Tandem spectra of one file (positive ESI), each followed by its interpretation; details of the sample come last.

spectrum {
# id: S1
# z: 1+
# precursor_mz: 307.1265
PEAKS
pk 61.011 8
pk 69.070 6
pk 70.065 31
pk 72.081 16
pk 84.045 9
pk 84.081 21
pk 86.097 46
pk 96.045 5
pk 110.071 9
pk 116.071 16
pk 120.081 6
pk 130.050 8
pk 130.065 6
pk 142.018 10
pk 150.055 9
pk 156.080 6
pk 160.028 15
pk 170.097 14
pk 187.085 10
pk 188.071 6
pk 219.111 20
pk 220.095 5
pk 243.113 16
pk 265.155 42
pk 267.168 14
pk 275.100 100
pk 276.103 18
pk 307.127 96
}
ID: Tentative composition C13H20N2NaO5+. Estimated probability 0.53. It comes off at 112 s.
Peak formulas, by exact mass: 307.127 C13H20N2NaO5+ (precursor) | 275.100 C12H16N2NaO4+ | 220.095 C10H15NNaO3+ | 219.111 C10H16N2NaO2+ | 188.071 C11H10NO2+ | 187.085 C9H12N2NaO+ | 170.097 C12H12N+ | 156.080 C11H10N+ | 150.055 C8H8NO2+ | 130.065 C9H8N+ | 130.050 C5H8NO3+ | 120.081 C8H10N+ | 116.071 C5H10NO2+ | 96.045 C5H6NO+ | 86.097 C5H12N+ | 84.081 C5H10N+ | 84.045 C4H6NO+ | 72.081 C4H10N+ | 70.065 C4H8N+ | 69.070 C5H9+

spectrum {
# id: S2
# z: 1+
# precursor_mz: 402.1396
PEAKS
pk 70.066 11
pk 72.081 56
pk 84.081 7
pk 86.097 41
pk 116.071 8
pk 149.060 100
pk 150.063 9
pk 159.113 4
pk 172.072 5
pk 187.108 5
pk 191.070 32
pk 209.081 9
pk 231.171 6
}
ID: Small ions: 116.071 C5H10NO2+, 86.097 C5H12N+, 84.081 C5H10N+, 72.081 C4H10N+, 70.066 C4H8N+. Often a marker: 86.097 (leucine or isoleucine immonium); isomers are possible. No confident formula. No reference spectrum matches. It comes off at 115 s.

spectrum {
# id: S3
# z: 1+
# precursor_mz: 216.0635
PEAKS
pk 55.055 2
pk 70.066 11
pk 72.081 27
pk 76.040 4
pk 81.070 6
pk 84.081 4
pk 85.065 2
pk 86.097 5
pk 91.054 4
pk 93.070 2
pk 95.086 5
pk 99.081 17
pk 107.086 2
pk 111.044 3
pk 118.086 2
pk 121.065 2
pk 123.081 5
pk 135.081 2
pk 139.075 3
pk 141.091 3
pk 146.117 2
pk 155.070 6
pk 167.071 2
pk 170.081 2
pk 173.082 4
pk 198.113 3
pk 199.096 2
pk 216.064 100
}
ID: Tentative composition C10H11NNaO3+. This ion alone may not settle the call. It comes off at 114 s.

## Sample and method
Organism: Mus musculus
Instrument: QExactive
Preparation in this study: Fecal pellets dried, homogenized, extracted with 50% methanol, resuspended in 50:50 methanol/water. UHPLC Kinetex C18 with water/acetonitrile 0.1% formic acid gradient, Q Exactive, positive mode, data-dependent MS2.
Sample: material: feces; time: 1 week; strain: DBA/2J
Dataset: Mouse Paroxetine administration
Repository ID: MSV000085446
